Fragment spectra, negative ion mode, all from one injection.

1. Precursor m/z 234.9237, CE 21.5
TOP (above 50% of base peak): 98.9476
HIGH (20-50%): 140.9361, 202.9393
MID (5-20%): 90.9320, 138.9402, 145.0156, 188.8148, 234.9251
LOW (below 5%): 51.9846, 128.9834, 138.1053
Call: Reads as inorganic or metal-containing ion. Estimated probability 0.80. Eluted at 1711 s.

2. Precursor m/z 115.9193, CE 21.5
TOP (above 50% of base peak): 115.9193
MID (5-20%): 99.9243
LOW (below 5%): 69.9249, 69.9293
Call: Reads as inorganic or metal-containing ion. This scan alone may not settle the call. Estimated probability 0.78. Eluted at 1711 s.

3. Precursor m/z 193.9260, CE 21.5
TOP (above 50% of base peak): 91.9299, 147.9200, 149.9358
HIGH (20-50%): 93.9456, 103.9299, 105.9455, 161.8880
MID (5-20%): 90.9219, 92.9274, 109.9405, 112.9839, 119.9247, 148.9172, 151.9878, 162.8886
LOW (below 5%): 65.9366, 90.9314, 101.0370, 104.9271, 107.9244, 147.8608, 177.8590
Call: Reads as inorganic or metal-containing ion. Estimated probability 0.80. Eluted at 1713 s.

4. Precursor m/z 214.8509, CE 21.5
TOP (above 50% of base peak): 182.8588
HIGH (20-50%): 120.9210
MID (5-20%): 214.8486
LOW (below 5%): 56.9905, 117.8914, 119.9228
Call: Reads as inorganic or metal-containing ion. This scan alone may not settle the call. Estimated probability 0.78. The spectrum may be mixed. Eluted at 1712 s.

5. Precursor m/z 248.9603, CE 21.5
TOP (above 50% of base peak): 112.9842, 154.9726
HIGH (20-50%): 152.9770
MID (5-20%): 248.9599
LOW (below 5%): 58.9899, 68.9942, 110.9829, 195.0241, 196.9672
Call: Reads as inorganic or metal-containing ion. Estimated probability 0.80. Eluted at 1711 s.

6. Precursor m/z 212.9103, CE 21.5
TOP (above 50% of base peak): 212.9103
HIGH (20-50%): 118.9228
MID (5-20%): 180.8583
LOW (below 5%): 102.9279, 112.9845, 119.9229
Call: Reads as inorganic or metal-containing ion. Estimated probability 0.80. Eluted at 1711 s.

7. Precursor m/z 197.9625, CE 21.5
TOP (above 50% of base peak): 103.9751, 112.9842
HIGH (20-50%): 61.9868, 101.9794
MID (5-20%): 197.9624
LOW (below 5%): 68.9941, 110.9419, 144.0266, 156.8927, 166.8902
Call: Reads as inorganic or metal-containing ion. Estimated probability 0.80. Eluted at 1713 s.

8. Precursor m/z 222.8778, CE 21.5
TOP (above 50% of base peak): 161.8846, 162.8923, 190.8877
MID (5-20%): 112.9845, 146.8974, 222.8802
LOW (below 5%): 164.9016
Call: Reads as inorganic or metal-containing ion. Estimated probability 0.80. Eluted at 1713 s.

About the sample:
Species: Solanum lycopersicum
Acquired on: Thermo Q Exactive Plus Orbitrap
Material: roots
Strain: Moneymaker
Treatment: control (no waterlogging)
Extract: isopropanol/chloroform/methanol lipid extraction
Method: C30 reversed phase, negative mode
Dataset: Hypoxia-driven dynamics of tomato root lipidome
